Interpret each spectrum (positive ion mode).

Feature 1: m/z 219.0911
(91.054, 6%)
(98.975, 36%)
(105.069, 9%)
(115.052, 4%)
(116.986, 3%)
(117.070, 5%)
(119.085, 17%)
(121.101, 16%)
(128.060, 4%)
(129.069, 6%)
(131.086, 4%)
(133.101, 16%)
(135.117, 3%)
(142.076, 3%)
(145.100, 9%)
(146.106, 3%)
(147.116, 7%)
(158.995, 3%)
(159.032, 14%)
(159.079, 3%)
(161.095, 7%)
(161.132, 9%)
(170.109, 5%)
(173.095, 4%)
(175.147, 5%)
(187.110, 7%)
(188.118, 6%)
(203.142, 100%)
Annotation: Reads as metal adduct ion. A better scan would help confirm this. Retention 5.3 min.

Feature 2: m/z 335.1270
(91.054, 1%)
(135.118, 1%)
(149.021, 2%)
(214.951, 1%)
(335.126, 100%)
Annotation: [M+Na]+ of C19H20O4; a weak lead is Benzyl butyl phthalate, CCCCOC(=O)c1ccccc1C(=O)OCc1ccccc1 or something close to it. Retention 5.3 min.
Chance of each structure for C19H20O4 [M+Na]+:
  0.68 Benzyl butyl phthalate, CCCCOC(=O)c1ccccc1C(=O)OCc1ccccc1
  0.32 none of these
Peak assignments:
  91.054 C7H7+
  149.021 C6H6NaO3+ (C13H14O lost)
  335.126 C19H20NaO4+ precursor

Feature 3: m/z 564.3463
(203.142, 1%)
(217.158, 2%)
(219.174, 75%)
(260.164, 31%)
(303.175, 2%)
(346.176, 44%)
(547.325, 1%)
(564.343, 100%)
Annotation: Tentative formulas, best first: C31H51NO6P+ (96% of fragment height). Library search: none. Retention 5.3 min.

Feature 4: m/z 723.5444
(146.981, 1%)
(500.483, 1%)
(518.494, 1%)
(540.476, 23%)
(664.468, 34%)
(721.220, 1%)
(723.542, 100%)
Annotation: Tentatively the lipid SM 34:2;O2 (C39H77N2O6P, [M+Na]+). Retention 5.3 min.
Peak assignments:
  664.468 C36H68NNaO6P+ (C3H9N lost)
  723.542 C39H77N2NaO6P+ precursor

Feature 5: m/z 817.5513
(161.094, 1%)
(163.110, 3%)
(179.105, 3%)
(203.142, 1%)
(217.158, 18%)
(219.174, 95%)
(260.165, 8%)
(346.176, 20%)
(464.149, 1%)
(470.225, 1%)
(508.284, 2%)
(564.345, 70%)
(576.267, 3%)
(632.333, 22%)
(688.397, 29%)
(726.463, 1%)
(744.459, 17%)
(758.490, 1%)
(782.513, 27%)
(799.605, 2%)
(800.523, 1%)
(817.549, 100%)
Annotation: Likely formula C48H69N3O7 ([M+NH4]+, ion C48H73N4O7+). Likely class: Benzene and substituted derivatives. Retention 5.3 min.
Chance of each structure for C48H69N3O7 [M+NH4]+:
  0.12 CC(C)(C)c1cc(Cn2c(=O)n(Cc3cc(C(C)(C)C)c(O)c(C(C)(C)C)c3)c(=O)n(C(O)c3cc(C(C)(C)C)c(O)c(C(C)(C)C)c3)c2=O)cc(C(C)(C)C)c1O (in silico)
  0.04 CC(C)(C)c1cc(Cn2c(=O)n(Cc3cc(C(C)(C)C)c(O)c(C(C)(C)C)c3)c(=O)n(Cc3cc(C(C)(C)C)c(O)c(C(C)(C)CO)c3)c2=O)cc(C(C)(C)C)c1O (in silico)
  0.84 none of these
Peak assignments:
  217.158 C15H21O+
  219.174 C15H23O+
  260.165 C16H22NO2+
  346.176 C18H24N3O4+
  564.345 C33H46N3O5+
  632.333 C36H46N3O7+ (C12H27N lost)
  688.397 C40H54N3O7+ (C8H19N lost)
  744.459 C44H62N3O7+ (C4H11N lost)
  782.513 C48H68N3O6+ (H2O + NH3 lost)
  817.549 C48H73N4O7+ precursor

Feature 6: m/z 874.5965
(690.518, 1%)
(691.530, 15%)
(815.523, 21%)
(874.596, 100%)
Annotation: Tentatively the lipid PC 40:5;O (C48H86NO9P, [M+Na]+). Retention 5.3 min.
Peak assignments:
  815.523 C45H77NaO9P+ (C3H9N lost)
  874.596 C48H86NNaO9P+ precursor

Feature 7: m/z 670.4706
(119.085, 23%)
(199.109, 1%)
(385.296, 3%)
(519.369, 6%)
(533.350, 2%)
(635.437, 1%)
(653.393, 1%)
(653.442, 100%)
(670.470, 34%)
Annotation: Likely formula C40H60O7 ([M+NH4]+, ion C40H64NO7+). Retention 5.4 min.
Chance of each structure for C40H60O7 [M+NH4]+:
  0.30 CCCCCCCCCCCCCCCCCC(=O)OCC(O)C1OC(c2ccc(C)cc2)OC2COC(c3ccc(C)cc3)OC21
  0.03 CCCCCCCCCCCCCCCCCC(=O)OCC(O)C1OC(c2ccc(C)c(C)c2)OC2COC(c3ccccc3)OC21 (in silico)
  0.03 CCCCCCCCCCCCCCCC(=O)OCC(O)C1OC(c2ccc(CC)cc2)OC2COC(c3ccc(CC)cc3)OC21 (in silico)
  0.64 none of these
Peak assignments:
  119.085 C9H11+
  519.369 C31H51O6+ (C9H13NO lost)
  653.442 C40H61O7+ (NH3 lost)
  670.470 C40H64NO7+ precursor

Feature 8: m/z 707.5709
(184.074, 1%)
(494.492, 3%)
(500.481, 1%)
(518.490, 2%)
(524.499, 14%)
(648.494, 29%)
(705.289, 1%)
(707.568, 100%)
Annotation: Neutral losses: C3H9N to 648.494. Tentative formulas, best first: C38H80N2O7P+ (94% of fragment height); C45H75N2O4+ (94% of fragment height). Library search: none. Retention 5.4 min.

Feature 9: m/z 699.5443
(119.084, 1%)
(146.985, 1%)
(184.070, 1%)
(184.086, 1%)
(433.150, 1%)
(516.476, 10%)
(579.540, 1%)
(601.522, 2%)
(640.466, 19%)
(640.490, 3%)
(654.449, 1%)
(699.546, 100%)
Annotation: Likely formula C37H77N2O6P ([M+Na]+, ion C37H77N2NaO6P+). Retention 5.6 min.
Peak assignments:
  146.985 C4H4O4P+
  640.466 C34H68NNaO6P+ (C3H9N lost)
  699.546 C37H77N2NaO6P+ precursor

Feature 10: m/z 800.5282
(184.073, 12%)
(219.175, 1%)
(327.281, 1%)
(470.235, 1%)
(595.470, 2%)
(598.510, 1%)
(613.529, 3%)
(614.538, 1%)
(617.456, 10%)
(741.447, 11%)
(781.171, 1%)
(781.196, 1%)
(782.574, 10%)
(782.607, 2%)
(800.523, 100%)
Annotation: Ion formula probably C44H76NNaO8P+. Likely class: Glycerophospholipids. A better scan would help confirm this. Retention 5.6 min.
Peak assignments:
  219.175 C15H23O+
  741.447 C41H67NaO8P+ (C3H9N lost)
  800.523 C44H76NNaO8P+ precursor

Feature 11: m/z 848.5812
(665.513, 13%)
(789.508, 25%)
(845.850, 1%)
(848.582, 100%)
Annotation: Probably PC 38:4;O, C46H84NO9P, as [M+Na]+. Retention 5.6 min.
Peak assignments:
  789.508 C43H75NaO9P+ (C3H9N lost)
  848.582 C46H84NNaO9P+ precursor

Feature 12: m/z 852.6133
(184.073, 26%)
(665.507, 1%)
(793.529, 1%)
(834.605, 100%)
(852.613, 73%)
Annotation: Likely formula C48H86NO9P ([M+H]+, ion C48H87NO9P+). Likely class: Glycerophospholipids. Retention 5.6 min.
Peak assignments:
  184.073 C5H15NO4P+
  834.605 C48H85NO8P+ (H2O lost)
  852.613 C48H87NO9P+ precursor

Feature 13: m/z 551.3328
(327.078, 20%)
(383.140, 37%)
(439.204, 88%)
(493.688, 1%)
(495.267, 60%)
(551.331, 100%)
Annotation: Likely formula C34H47O4P ([M+H]+, ion C34H48O4P+). Likely class: Organic phosphoric acids and derivatives. A better scan would help confirm this. Retention 5.7 min.
Chance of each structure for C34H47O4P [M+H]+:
  0.44 bis(2,4-ditert-butylphenyl) phenyl phosphate, CC(C)(C)c1ccc(OP(=O)(Oc2ccccc2)Oc2ccc(C(C)(C)C)cc2C(C)(C)C)c(C(C)(C)C)c1
  0.56 none of these
Peak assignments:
  327.078 C18H16O4P+
  383.140 C22H24O4P+ (C12H24 lost)
  439.204 C26H32O4P+ (C8H16 lost)
  495.267 C30H40O4P+ (C4H8 lost)
  551.331 C34H48O4P+ precursor

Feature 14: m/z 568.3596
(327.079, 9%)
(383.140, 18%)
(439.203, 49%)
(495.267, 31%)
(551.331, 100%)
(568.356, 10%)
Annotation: Likely formula C34H47O4P ([M+NH4]+, ion C34H51NO4P+). Retention 5.7 min.
Chance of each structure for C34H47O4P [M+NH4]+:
  0.22 bis(2,4-ditert-butylphenyl) phenyl phosphate, CC(C)(C)c1ccc(OP(=O)(Oc2ccccc2)Oc2ccc(C(C)(C)C)cc2C(C)(C)C)c(C(C)(C)C)c1
  0.12 CC(C)(C)c1ccc(OP(=O)(Oc2ccc(C(C)(C)C)cc2)Oc2ccc(C(C)(C)C)cc2C(C)(C)C)cc1 (in silico)
  0.66 none of these
Peak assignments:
  327.079 C18H16O4P+
  383.140 C22H24O4P+ (C12H27N lost)
  439.203 C26H32O4P+ (C8H19N lost)
  495.267 C30H40O4P+ (C4H11N lost)
  551.331 C34H48O4P+ (NH3 lost)
  568.356 C34H51NO4P+ precursor

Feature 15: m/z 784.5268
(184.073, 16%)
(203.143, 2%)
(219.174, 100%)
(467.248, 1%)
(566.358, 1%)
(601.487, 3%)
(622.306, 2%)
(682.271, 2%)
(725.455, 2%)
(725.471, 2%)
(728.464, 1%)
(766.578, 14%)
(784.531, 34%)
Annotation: Likely formula C48H69N3O6 ([M+H]+, ion C48H70N3O6+). Likely class: Benzene and substituted derivatives. Retention 5.7 min.
Chance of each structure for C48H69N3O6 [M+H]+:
  0.30 Irganox 3114, CC(C)(C)c1cc(Cn2c(=O)n(Cc3cc(C(C)(C)C)c(O)c(C(C)(C)C)c3)c(=O)n(Cc3cc(C(C)(C)C)c(O)c(C(C)(C)C)c3)c2=O)cc(C(C)(C)C)c1O
  0.70 none of these
Peak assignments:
  219.174 C15H23O+
  784.531 C48H70N3O6+ precursor

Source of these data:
This injection: run type: pooled QC
Project: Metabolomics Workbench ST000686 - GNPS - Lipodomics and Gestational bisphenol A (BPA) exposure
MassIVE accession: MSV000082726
